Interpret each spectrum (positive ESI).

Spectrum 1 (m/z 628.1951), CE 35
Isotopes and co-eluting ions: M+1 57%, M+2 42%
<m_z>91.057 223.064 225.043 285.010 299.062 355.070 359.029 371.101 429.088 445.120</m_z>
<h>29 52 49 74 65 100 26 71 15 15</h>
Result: Likely siloxane background ion. Estimated probability 0.95. Eluted at 10.9 min.

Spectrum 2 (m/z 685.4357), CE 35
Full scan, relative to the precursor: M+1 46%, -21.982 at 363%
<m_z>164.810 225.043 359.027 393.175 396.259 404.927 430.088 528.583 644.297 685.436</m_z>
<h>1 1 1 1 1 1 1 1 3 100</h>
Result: Composition C42H63NaO4P+; not identified further. Another ion of the same compound would help confirm this. Eluted at 10.9 min.

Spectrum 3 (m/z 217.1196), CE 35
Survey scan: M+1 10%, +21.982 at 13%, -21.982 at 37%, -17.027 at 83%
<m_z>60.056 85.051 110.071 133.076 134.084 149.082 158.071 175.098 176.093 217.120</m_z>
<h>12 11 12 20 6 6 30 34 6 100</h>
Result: C10H13N6+; most likely C10H12N6 as [M+H]+. No structure assigned. Estimated probability 0.74. Eluted at 10.9 min.
Peaks: 110.071 = C5H8N3+; 133.076 = C8H9N2+ (loss of C2H4N4); 134.084 = C8H10N2+•; 149.082 = C7H9N4+ (loss of C3H4N2); 158.071 = C9H8N3+ (loss of CH5N3); 175.098 = C9H11N4+ (loss of CH2N2); 176.093 = C8H10N5+ (loss of C2H3N); 217.120 = precursor

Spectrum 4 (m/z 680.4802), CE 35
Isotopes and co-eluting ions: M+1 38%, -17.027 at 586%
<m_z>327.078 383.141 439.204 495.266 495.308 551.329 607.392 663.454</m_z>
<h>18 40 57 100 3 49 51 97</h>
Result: Likely Tris(2,4-di-tert-butylphenyl)phosphate, CC(C)(C)c1ccc(OP(=O)(Oc2ccc(C(C)(C)C)cc2C(C)(C)C)Oc2ccc(C(C)(C)C)cc2C(C)(C)C)c(C(C)(C)C)c1 (C42H63O4P, [M+NH4]+). Class: Organic phosphoric acids and derivatives. Estimated probability 0.84. Eluted at 11.0 min.
Chance of each structure for C42H63O4P [M+NH4]+: Tris(2,4-di-tert-butylphenyl)phosphate, CC(C)(C)c1ccc(OP(=O)(Oc2ccc(C(C)(C)C)cc2C(C)(C)C)Oc2ccc(C(C)(C)C)cc2C(C)(C)C)c(C(C)(C)C)c1: 0.84; other: 0.16
Peaks: 327.078 = C18H16O4P+; 383.141 = C22H24O4P+; 439.204 = C26H32O4P+; 495.266 = C30H40O4P+; 551.329 = C34H48O4P+; 607.392 = C38H56O4P+ (loss of C4H11N); 663.454 = C42H64O4P+ (loss of NH3)

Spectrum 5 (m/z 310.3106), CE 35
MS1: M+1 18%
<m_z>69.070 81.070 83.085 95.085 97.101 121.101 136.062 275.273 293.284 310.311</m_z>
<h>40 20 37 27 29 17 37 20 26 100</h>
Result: Probably FA 20:1 amide, C20H39NO, as [M+H]+. Estimated probability 0.87. Eluted at 11.0 min.
Peaks: 69.070 = C5H9+; 81.070 = C6H9+; 83.085 = C6H11+; 95.085 = C7H11+; 97.101 = C7H13+; 121.101 = C9H13+; 275.273 = C20H35+ (loss of H2O + NH3); 293.284 = C20H37O+ (loss of NH3); 310.311 = precursor

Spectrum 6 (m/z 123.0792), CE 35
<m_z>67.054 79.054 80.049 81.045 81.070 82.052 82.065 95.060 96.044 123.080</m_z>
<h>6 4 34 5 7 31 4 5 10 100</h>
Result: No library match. Formula: undetermined. Fragments with one fitting formula: 95.060 C5H7N2+, 82.065 C5H8N+, 81.070 C6H9+, 81.045 C4H5N2+, 80.049 C5H6N+, 79.054 C6H7+, 67.054 C5H7+. The spectrum may be mixed. Eluted at 11.0 min.

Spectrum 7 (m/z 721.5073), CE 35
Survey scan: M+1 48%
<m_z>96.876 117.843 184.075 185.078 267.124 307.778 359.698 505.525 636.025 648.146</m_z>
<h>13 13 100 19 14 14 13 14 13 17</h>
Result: Best ion formula, uncertain: C44H70N2O4P+. Another ion of the same compound would help confirm this. Eluted at 11.1 min.

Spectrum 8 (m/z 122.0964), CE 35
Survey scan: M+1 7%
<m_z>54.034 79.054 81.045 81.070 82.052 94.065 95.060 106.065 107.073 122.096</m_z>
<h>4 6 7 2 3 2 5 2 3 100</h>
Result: C8H12N+; most likely C8H11N as [M+H]+. No structure assigned. Class: Pyridines and derivatives. Estimated probability 1.00. Eluted at 11.1 min.
Chance of each structure for C8H11N [M+H]+: 2,4,6-Trimethylpyridine, Cc1cc(C)nc(C)c1: 0.46; 2,3,6-trimethylpyridine, Cc1ccc(C)c(C)n1: 0.06; other: 0.48
Peaks: 54.034 = C3H4N+ (loss of C5H8); 79.054 = C6H7+ (loss of C2H5N); 81.070 = C6H9+ (loss of C2H3N); 94.065 = C6H8N+ (loss of C2H4); 106.065 = C7H8N+ (loss of CH4); 107.073 = C7H9N+•; 122.096 = precursor

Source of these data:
Sample origin: Homo sapiens
Instrument: Thermo Orbitrap Fusion Lumos Tribrid
Run details: material: pre-infusion CD19 CAR-T cells; method: reversed-phase positive mode; clinical group: leukemia; outcome: Short term responders; sample source: CAR-T cells
Project: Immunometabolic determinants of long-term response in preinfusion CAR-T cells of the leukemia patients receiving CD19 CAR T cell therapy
